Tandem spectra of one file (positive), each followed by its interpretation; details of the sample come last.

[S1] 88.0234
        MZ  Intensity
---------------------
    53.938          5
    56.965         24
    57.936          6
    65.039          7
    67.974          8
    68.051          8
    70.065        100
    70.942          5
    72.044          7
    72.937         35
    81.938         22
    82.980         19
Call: Unknown. RT = 227 s

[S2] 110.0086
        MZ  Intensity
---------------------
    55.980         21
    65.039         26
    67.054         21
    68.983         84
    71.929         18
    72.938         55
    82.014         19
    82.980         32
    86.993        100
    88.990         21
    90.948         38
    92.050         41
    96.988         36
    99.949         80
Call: Losses from the precursor: CO to 82.014. RT = 228 s

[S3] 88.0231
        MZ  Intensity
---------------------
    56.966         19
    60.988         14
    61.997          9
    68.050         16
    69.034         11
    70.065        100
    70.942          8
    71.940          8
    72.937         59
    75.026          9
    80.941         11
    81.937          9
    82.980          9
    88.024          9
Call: Unknown. RT = 230 s

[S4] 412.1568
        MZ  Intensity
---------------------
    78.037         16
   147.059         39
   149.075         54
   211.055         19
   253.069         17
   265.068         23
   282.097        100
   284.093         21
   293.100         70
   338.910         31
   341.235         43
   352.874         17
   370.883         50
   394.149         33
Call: Losses from the precursor: H2O to 394.149. RT = 232 s

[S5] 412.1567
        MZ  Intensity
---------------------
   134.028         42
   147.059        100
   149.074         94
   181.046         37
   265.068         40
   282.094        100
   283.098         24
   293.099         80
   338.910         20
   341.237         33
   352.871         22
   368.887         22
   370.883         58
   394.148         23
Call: Losses from the precursor: H2O to 394.148. RT = 233 s

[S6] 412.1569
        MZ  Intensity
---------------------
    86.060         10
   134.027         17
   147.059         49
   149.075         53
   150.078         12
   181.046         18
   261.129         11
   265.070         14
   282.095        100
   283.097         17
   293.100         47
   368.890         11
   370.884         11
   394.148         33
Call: Losses from the precursor: H2O to 394.148. Small ions: 86.060 C4H8NO+. RT = 238 s

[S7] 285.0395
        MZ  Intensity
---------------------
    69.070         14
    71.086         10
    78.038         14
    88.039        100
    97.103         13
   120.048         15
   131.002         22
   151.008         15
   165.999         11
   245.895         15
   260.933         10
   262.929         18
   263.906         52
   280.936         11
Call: Small ions: 88.039 C3H6NO2+, 71.086 C5H11+, 69.070 C5H9+. RT = 238 s

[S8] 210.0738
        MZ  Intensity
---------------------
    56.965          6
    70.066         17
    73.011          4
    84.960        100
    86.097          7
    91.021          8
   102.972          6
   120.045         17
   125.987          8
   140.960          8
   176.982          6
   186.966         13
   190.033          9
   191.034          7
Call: Small ions: 86.097 C5H12N+, 70.066 C4H8N+. Often a marker: 70.066 (proline immonium); isomers are possible. RT = 241 s

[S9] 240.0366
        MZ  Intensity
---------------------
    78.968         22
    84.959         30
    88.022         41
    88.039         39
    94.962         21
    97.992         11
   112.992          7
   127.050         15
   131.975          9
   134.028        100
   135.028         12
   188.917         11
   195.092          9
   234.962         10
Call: Ion C7H14NO4S2+, likely [M+H]+ of C7H13NO4S2; structure open. Class: Carboxylic acids and derivatives. This scan alone may not settle the call. RT = 241 s.
Peak assignments: 78.968 CH3S2+; 88.022 C3H6NS+; 88.039 C3H6NO2+; 94.962 CH3OS2+; 131.975 C3H2NO3S+; 134.028 C4H8NO2S+

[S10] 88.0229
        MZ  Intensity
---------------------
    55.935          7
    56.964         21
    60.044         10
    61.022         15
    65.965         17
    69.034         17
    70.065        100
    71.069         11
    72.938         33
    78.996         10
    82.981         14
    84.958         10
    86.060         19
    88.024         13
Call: Unknown. RT = 251 s

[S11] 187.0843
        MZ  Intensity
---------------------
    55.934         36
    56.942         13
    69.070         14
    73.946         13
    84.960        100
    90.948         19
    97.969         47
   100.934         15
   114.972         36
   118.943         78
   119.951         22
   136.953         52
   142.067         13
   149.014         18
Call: Ion formula probably C9H12N2NaO+. This ion alone may not settle the call. Much of the strong signal is not assigned to this ion. RT = 257 s

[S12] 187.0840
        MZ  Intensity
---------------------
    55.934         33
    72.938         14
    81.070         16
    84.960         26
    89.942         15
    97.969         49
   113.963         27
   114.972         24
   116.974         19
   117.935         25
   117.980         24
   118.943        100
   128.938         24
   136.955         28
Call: Ion formula C9H12N2NaO+; adduct and structure open. This ion alone may not settle the call. Much of the strong signal is not assigned to this ion. RT = 258 s

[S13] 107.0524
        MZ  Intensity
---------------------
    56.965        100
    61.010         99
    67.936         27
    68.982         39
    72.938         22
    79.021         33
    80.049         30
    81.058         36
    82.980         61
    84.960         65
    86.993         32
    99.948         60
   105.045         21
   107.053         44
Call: Ion C4H11OS+, likely [M+H]+ of C4H10OS; structure open. Much of the strong signal is not assigned to this ion. RT = 258 s

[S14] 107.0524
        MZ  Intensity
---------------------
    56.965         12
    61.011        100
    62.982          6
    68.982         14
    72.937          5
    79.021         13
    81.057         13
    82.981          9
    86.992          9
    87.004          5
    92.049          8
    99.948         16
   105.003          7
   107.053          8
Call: Ion C4H11OS+, likely [M+H]+ of C4H10OS; structure open. RT = 261 s.
Candidates for C4H10OS [M+H]+, with the chance of each: 16% Diethyl sulfoxide, CCS(=O)CC; 84% none of these
Peak assignments: 61.011 C2H5S+ loss of C2H6O; 79.021 C2H7OS+ loss of C2H4; 107.053 C4H11OS+ (precursor)

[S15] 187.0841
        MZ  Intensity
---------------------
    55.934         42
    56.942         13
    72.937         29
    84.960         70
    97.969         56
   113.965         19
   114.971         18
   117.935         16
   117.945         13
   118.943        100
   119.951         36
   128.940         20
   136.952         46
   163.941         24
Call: Ion formula C9H12N2NaO+; adduct and structure open. This ion alone may not settle the call. Much of the strong signal is not assigned to this ion. RT = 261 s

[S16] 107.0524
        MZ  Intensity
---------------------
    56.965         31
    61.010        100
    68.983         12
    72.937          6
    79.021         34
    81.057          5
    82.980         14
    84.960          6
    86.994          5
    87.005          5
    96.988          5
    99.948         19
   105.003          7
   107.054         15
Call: Ion C4H11OS+, likely [M+H]+ of C4H10OS; structure open. RT = 262 s.
Candidates for C4H10OS [M+H]+, with the chance of each: 16% Diethyl sulfoxide, CCS(=O)CC; 84% none of these
Peak assignments: 61.010 C2H5S+ loss of C2H6O; 79.021 C2H7OS+ loss of C2H4; 107.054 C4H11OS+ (precursor)

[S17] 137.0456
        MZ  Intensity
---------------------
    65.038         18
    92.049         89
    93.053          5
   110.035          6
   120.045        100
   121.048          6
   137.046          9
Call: Ion C5H5N4O+, likely [M+H]+ of C5H4N4O; structure open. Much of the strong signal is not assigned to this ion. RT = 263 s

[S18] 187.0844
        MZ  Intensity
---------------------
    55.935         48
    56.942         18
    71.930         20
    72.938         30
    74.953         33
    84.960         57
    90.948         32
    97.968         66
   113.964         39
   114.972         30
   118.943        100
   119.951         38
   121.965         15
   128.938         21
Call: No annotation. RT = 263 s

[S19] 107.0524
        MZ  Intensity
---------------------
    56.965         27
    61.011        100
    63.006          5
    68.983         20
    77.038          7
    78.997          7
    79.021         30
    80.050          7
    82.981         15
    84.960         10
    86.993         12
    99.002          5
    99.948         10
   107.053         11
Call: Ion C4H11OS+, likely [M+H]+ of C4H10OS; structure open. RT = 264 s.
Candidates for C4H10OS [M+H]+, with the chance of each: 16% Diethyl sulfoxide, CCS(=O)CC; 84% none of these
Peak assignments: 61.011 C2H5S+ loss of C2H6O; 79.021 C2H7OS+ loss of C2H4; 107.053 C4H11OS+ (precursor)

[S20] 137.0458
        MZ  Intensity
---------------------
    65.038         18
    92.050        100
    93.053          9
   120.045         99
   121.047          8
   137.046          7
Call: Ion C5H5N4O+, likely [M+H]+ of C5H4N4O; structure open. Much of the strong signal is not assigned to this ion. RT = 264 s

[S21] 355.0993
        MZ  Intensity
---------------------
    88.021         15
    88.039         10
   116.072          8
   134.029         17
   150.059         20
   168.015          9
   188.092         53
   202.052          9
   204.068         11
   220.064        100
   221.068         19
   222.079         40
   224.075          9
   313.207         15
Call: Small ions: 88.039 C3H6NO2+. RT = 266 s

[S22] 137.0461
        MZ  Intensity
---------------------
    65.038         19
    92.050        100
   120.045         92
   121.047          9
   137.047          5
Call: Ion C5H5N4O+, likely [M+H]+ of C5H4N4O; structure open. Much of the strong signal is not assigned to this ion. RT = 266 s

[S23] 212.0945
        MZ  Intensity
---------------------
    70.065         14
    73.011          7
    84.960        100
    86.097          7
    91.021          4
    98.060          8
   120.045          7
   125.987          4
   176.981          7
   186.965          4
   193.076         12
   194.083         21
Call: Small ions: 86.097 C5H12N+, 70.065 C4H8N+. RT = 269 s

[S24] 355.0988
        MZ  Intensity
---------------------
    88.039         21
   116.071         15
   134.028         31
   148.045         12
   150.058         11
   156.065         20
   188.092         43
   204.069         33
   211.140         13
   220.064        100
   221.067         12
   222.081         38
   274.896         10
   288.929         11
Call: Small ions: 116.071 C5H10NO2+. Tentative formulas, best first: C12H23N2O6S2+ (61% of fragment height). RT = 269 s

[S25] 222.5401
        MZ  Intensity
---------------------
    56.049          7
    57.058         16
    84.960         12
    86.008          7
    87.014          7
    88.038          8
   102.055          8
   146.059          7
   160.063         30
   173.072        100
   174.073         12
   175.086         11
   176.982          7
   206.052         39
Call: Unassigned. RT = 270 s

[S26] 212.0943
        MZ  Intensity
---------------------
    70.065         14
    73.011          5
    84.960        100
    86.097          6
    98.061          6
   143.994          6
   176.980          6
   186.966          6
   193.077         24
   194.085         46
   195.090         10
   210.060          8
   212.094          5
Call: Losses from the precursor: H2O to 194.085. Small ions: 98.061 C5H8NO+, 86.097 C5H12N+, 70.065 C4H8N+. RT = 270 s

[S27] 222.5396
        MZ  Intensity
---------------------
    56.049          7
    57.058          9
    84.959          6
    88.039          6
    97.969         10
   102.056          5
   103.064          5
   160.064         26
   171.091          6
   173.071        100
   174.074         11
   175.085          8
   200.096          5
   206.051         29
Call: No confident match or formula. RT = 272 s

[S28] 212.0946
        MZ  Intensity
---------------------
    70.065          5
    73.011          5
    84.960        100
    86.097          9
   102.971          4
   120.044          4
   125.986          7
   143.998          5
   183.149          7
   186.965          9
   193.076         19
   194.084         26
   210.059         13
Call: Losses from the precursor: H2O to 194.084. Small ions: 86.097 C5H12N+, 70.065 C4H8N+. RT = 274 s

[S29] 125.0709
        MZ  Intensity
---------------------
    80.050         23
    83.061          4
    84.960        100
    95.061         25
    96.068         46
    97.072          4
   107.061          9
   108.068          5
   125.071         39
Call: Ion C6H9N2O+, likely [M+H]+ of C6H8N2O; structure open. RT = 275 s

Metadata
Source: Pseudomonas protegens
MS platform: maXis
Preparation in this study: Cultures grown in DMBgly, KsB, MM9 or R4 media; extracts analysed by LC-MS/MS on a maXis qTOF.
This injection: medium: DMBgly; strain: Pf5
Project: Dataset Creation from GNPS Molcular Networking - Pseudomonas, streptomycetes, and Nocardia spp.
